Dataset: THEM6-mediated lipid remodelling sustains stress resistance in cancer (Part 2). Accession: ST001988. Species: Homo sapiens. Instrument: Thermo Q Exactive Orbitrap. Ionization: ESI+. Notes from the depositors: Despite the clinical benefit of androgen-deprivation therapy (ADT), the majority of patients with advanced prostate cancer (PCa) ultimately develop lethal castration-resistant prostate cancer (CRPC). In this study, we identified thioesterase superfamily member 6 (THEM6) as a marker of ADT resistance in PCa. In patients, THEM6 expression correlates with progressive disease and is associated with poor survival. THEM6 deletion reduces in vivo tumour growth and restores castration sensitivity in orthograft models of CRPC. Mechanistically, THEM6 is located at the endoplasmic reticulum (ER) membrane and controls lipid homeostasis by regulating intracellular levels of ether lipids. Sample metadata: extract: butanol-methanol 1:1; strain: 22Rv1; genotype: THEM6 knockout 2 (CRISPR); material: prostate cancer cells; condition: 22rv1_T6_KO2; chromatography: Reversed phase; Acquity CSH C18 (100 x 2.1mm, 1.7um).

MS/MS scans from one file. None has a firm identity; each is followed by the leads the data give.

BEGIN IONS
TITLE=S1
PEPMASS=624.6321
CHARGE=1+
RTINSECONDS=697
198.801 4
284.295 21 C18H38NO+
302.303 7
340.358 9 C22H46NO+
378.863 5
401.306 5
406.810 17
428.792 5
508.758 9
549.065 5
588.603 6
606.618 100 C40H80NO2+
624.626 11 C40H82NO3+ precursor
END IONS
Tentatively the lipid Cer 40:0;O2 (C40H81NO3, [M+H]+). This scan alone may not settle the call. (p = 0.66)

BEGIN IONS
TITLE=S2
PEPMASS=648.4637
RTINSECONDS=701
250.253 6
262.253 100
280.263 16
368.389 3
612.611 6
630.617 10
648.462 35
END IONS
The ion is C42H64O3P+. What was isolated is the M+1 isotope of that ion.

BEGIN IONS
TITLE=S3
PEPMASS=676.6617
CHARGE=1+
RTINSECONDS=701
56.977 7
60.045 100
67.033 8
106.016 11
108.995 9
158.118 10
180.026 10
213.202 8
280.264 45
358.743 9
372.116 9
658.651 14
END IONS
Neutral losses: H2O to 658.651. Candidate ion formulas, none certain: C44H86NO3+ 0.95. Top candidate: [M+H]+ of C44H85NO3. Under C44H86NO3+: fragments: 658.651 C44H84NO2+, 280.264 C18H34NO+, 158.118 C8H16NO2+, 60.045 C2H6NO+.
